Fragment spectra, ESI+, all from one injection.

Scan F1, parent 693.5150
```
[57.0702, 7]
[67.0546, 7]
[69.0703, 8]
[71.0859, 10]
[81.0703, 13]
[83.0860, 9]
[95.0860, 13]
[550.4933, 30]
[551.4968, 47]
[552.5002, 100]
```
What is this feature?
Tentative composition C36H74N2O8P+. This ion alone may not settle the call. Observed at 11.3 min. CE 35.
Fragment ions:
  552.5002 C34H66NO4+
  95.0860 C7H11+
  83.0860 C6H11+
  81.0703 C6H9+
  71.0859 C5H11+
  69.0703 C5H9+
  67.0546 C5H7+
  57.0702 C4H9+

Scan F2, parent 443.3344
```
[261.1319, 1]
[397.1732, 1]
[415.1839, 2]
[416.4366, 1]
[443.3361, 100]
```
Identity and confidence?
Ion C23H48NaO6+, likely [M+Na]+ of C23H48O6; structure open. Observed at 11.4 min. CE 35.

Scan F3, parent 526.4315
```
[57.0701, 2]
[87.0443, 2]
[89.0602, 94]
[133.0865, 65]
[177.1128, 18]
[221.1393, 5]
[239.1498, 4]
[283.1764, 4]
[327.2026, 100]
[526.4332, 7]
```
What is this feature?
Ion C27H60NO8+, likely [M+NH4]+ of C27H56O8; structure open. Observed at 11.4 min. CE 35.
Fragment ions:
  526.4332 precursor
  327.2026 C14H31O8+
  239.1498 C10H23O6+

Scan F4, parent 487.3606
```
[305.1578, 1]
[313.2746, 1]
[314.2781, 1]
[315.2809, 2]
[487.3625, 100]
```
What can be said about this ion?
The ion is C25H52NaO7+. This ion alone may not settle the call. Observed at 11.4 min. CE 35.

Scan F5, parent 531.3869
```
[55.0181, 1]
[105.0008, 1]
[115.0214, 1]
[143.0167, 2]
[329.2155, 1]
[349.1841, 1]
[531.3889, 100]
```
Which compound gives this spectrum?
The ion is C27H56NaO8+. This ion alone may not settle the call. Observed at 11.4 min. CE 35.

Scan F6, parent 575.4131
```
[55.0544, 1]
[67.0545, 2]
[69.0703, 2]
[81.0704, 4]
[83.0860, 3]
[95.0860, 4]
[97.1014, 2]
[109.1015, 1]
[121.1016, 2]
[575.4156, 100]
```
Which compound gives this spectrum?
Ion C29H60NaO9+, likely [M+Na]+ of C29H60O9; structure open. This ion alone may not settle the call. Observed at 11.4 min. CE 35.
Fragment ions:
  575.4156 precursor
  121.1016 C9H13+
  109.1015 C8H13+
  97.1014 C7H13+
  95.0860 C7H11+
  83.0860 C6H11+
  81.0704 C6H9+
  69.0703 C5H9+
  67.0545 C5H7+
  55.0544 C4H7+

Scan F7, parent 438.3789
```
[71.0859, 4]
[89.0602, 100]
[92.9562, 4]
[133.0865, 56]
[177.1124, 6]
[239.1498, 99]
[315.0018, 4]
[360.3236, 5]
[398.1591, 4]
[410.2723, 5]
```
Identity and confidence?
Ion C23H52NO6+, likely [M+NH4]+ of C23H48O6; structure open. Observed at 11.4 min. CE 35.
Fragment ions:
  239.1498 C10H23O6+
  71.0859 C5H11+
Chance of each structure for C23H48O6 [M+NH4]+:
  2-[2-[2-[2-(2-tridecoxyethoxy)ethoxy]ethoxy]ethoxy]ethanol, CCCCCCCCCCCCCOCCOCCOCCOCCOCCO (20%)
  CCCCCCCCCCCC(C)OCCOCCOCCOCCOCCO (in silico) (11%)
  something else (69%)

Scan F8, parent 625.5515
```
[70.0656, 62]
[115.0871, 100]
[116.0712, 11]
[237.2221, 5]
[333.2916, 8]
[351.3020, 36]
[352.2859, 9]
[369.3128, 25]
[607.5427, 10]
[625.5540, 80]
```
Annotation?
[M+H]+ of C37H72N2O5; a weak lead is CCCCCCCCCCCCCCCC(=O)OC(CCCCCCCCCCCCC)CC(=O)NC(CCCN)C(=O)O or something close to it. Observed at 11.4 min. CE 35.
Fragment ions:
  625.5540 precursor
  607.5427 C37H71N2O4+
  369.3128 C21H41N2O3+
  352.2859 C21H38NO3+
  351.3020 C21H39N2O2+
  333.2916 C21H37N2O+
  237.2221 C16H29O+
  116.0712 C5H10NO2+
  115.0871 C5H11N2O+
  70.0656 C4H8N+
Chance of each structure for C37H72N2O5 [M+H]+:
  CCCCCCCCCCCCCCCC(=O)OC(CCCCCCCCCCCCC)CC(=O)NC(CCCN)C(=O)O (42%)
  CCCCCCCCCCCCCCCC(=O)OC(CCCCCCCC)CCCCCCC(=O)NC(CCCN)C(=O)O (4%)
  something else (54%)

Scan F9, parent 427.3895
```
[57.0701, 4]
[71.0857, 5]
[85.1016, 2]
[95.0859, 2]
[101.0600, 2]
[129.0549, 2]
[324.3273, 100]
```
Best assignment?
[M+H]+ of C25H50N2O3; a weak lead is carboxymethyl-dimethyl-[3-(octadecanoylamino)propyl]azanium, CCCCCCCCCCCCCCCCCC(=O)NCCC[N+](C)(C)CC(=O)[O-] or something close to it. Class: Carboxylic acids and derivatives. Observed at 11.4 min. CE 35.
Fragment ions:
  324.3273 C21H42NO+
  71.0857 C5H11+
  57.0701 C4H9+
Chance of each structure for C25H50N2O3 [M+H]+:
  carboxymethyl-dimethyl-[3-(octadecanoylamino)propyl]azanium, CCCCCCCCCCCCCCCCCC(=O)NCCC[N+](C)(C)CC(=O)[O-] (53%)
  CC(C)CCCCCCCCCCCCCCC(=O)NCCC[N+](C)(C)CC(=O)[O-] (3%)
  something else (44%)

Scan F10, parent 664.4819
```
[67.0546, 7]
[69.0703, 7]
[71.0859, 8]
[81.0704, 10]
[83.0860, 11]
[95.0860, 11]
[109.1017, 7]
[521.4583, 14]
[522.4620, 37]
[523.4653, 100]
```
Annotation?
Mass differences fit C2H8NO4P to 523.4653. By mass alone: 109.1017 C8H13+, 95.0860 C7H11+, 83.0860 C6H11+, 81.0704 C6H9+, 71.0859 C5H11+, 69.0703 C5H9+, 67.0546 C5H7+. Observed at 11.4 min. CE 35.

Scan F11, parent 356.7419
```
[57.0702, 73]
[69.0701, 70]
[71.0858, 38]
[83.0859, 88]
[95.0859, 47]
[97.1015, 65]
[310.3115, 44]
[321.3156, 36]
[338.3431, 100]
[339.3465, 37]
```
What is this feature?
By mass alone: 97.1015 C7H13+, 95.0859 C7H11+, 83.0859 C6H11+, 71.0858 C5H11+, 69.0701 C5H9+, 57.0702 C4H9+. The spectrum may be mixed. Observed at 11.5 min. CE 35.

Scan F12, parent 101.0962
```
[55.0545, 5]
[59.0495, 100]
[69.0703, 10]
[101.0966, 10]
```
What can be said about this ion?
Ion C6H13O+, likely [M+H]+ of C6H12O; structure open. Class: Organooxygen compounds. Observed at 11.6 min. CE 35.
Fragment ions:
  101.0966 precursor
  69.0703 C5H9+
  59.0495 C3H7O+
  55.0545 C4H7+
Chance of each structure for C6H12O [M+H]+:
  Methyl isobutyl ketone, CC(=O)CC(C)C (30%)
  1-methoxypent-1-ene, CCCC=COC (21%)
  1-methoxy-3-methylbut-1-ene, COC=CC(C)C (7%)
  something else (42%)

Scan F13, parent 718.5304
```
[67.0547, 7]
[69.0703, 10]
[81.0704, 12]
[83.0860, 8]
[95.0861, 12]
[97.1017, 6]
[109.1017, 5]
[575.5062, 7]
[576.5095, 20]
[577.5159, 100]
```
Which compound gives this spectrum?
By mass alone: 109.1017 C8H13+, 97.1017 C7H13+, 95.0861 C7H11+, 83.0860 C6H11+, 81.0704 C6H9+, 69.0703 C5H9+, 67.0547 C5H7+. Observed at 11.6 min. CE 35.

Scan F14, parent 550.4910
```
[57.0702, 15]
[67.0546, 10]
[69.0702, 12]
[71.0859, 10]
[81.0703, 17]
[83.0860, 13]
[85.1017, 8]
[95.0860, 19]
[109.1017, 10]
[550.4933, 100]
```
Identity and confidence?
Tentative composition C35H65O4+. Observed at 11.6 min. CE 35.

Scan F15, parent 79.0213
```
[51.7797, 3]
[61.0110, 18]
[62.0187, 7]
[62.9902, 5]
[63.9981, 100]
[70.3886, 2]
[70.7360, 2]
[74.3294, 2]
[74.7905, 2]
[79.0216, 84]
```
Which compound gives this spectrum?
[M+H]+ of C2H6OS: Dimethyl sulfoxide, C[S+](C)[O-]. Observed at 11.6 min. CE 35.
Fragment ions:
  79.0216 precursor
  62.9902 CH3OS+
  61.0110 C2H5S+
Chance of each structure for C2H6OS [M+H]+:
  Dimethyl sulfoxide, C[S+](C)[O-] (90%)
  something else (10%)

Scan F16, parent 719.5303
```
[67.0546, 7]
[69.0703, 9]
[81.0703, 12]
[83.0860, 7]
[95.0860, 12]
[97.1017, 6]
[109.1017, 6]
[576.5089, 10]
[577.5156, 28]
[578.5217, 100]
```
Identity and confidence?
By mass alone: 109.1017 C8H13+, 97.1017 C7H13+, 95.0860 C7H11+, 83.0860 C6H11+, 81.0703 C6H9+, 69.0703 C5H9+, 67.0546 C5H7+. The spectrum may be mixed. Observed at 11.6 min. CE 35.

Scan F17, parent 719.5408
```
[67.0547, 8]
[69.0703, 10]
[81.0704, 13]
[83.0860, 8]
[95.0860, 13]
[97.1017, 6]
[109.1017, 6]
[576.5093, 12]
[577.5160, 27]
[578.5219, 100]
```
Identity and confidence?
Tentative composition C39H77NO8P+. The selected precursor is its M+1 isotope peak. Observed at 11.6 min. CE 35.

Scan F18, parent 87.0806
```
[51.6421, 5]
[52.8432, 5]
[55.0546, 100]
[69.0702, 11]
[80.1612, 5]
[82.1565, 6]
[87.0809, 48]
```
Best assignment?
Ion C5H11O+, likely [M+H]+ of C5H10O; structure open. Class: Organooxygen compounds. Observed at 11.6 min. CE 35.
Fragment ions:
  87.0809 precursor
  69.0702 C5H9+
  55.0546 C4H7+
Chance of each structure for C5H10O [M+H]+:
  Pentanal, CCCCC=O (6%)
  2-Pentanone, CCCC(C)=O (5%)
  Isovaleraldehyde, CC(C)CC=O (5%)
  something else (84%)

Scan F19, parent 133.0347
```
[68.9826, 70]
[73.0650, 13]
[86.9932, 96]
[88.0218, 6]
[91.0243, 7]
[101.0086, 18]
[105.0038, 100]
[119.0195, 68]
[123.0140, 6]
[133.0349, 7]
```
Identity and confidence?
Reads as magnesium adduct ion (MgC3H9O4+). Observed at 11.7 min. CE 35.

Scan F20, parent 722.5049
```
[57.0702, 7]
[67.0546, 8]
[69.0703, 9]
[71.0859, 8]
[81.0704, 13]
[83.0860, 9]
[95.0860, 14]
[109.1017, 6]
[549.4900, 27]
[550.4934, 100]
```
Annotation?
The ion is C38H74O10P+. The selected precursor is its M+1 isotope peak. Observed at 11.7 min. CE 35.

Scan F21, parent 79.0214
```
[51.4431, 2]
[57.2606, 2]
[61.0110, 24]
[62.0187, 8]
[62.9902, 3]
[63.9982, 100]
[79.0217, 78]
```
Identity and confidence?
[M+H]+ of C2H6OS: Dimethyl sulfoxide, C[S+](C)[O-]. Observed at 11.7 min. CE 35.
Fragment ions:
  79.0217 precursor
  61.0110 C2H5S+
Chance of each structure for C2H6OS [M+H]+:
  Dimethyl sulfoxide, C[S+](C)[O-] (90%)
  something else (10%)

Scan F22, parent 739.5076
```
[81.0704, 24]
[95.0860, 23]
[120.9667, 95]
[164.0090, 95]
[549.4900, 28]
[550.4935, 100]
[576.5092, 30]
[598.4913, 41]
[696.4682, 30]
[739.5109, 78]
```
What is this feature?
The ion is C39H74NNaO8P+. The selected precursor is its M+1 isotope peak. Observed at 11.8 min. CE 35.

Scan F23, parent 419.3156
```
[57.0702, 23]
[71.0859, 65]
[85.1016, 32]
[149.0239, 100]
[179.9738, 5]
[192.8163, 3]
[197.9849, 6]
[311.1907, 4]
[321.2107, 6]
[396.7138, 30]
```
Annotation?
Tentative formulas, best first: C26H43O4+ (score 0.82, explains 58%). Top candidate: [M+H]+ of C26H42O4. Assuming C26H43O4+: fragment formulas: 149.0239 C8H5O3+, 85.1016 C6H13+, 71.0859 C5H11+, 57.0702 C4H9+. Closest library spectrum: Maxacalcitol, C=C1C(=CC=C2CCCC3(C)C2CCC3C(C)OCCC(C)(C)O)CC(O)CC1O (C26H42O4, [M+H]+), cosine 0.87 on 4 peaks; too weak to name it. Observed at 11.8 min. CE 35.

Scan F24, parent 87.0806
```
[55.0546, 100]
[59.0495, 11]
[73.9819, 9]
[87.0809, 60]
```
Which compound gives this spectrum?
Ion C5H11O+, likely [M+H]+ of C5H10O; structure open. Observed at 11.8 min. CE 35.
Fragment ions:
  87.0809 precursor
  59.0495 C3H7O+
  55.0546 C4H7+
Chance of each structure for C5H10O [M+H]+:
  Isovaleraldehyde, CC(C)CC=O (31%)
  2-Pentanone, CCCC(C)=O (14%)
  3-Pentanone, CCC(=O)CC (12%)
  something else (43%)

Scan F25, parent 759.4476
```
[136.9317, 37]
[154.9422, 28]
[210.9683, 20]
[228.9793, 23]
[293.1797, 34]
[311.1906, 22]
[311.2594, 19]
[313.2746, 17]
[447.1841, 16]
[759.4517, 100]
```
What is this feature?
Unknown. Observed at 11.8 min. CE 35.

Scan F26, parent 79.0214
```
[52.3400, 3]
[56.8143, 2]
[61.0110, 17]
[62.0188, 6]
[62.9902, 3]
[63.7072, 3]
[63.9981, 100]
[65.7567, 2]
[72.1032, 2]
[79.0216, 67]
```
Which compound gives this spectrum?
Likely Dimethyl sulfoxide, C[S+](C)[O-] or a close isomer (C2H6OS, [M+H]+). Observed at 11.8 min. CE 35.
Fragment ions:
  79.0216 precursor
  61.0110 C2H5S+
Chance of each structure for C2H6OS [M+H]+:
  Dimethyl sulfoxide, C[S+](C)[O-] (39%)
  something else (61%)

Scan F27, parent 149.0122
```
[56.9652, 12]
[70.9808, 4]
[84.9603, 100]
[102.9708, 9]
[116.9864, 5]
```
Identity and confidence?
Reads as calcium adduct ion (CaC3H9O4+). Observed at 11.9 min. CE 35.

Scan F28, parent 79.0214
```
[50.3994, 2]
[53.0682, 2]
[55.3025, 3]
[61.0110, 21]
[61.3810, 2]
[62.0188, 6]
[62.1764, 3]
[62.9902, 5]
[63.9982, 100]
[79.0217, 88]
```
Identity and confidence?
[M+H]+ of C2H6OS: Dimethyl sulfoxide, C[S+](C)[O-]. Observed at 11.9 min. CE 35.
Fragment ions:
  79.0217 precursor
  62.9902 CH3OS+
  61.0110 C2H5S+
Chance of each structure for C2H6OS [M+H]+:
  Dimethyl sulfoxide, C[S+](C)[O-] (90%)
  something else (10%)

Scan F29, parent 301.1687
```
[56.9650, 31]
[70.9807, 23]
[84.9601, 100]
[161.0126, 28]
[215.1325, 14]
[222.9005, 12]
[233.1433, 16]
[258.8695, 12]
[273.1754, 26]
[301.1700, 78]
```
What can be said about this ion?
Reads as calcium adduct ion (CaC14H29O4+). Observed at 12.0 min. CE 35.

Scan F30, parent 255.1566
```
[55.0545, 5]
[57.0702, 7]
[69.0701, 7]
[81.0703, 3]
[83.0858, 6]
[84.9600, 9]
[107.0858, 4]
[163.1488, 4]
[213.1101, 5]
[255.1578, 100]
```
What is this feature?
Tentative composition C12H24NaO4+. This ion alone may not settle the call. The spectrum may be mixed. Observed at 12.0 min. CE 35.
Fragment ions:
  255.1578 precursor
  213.1101 C9H18NaO4+
  163.1488 C12H19+
  107.0858 C8H11+
  83.0858 C6H11+
  81.0703 C6H9+
  69.0701 C5H9+
  57.0702 C4H9+
  55.0545 C4H7+

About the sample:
Organism or sample type: Vibrio cholerae
Instrument: Thermo Fusion Orbitrap
This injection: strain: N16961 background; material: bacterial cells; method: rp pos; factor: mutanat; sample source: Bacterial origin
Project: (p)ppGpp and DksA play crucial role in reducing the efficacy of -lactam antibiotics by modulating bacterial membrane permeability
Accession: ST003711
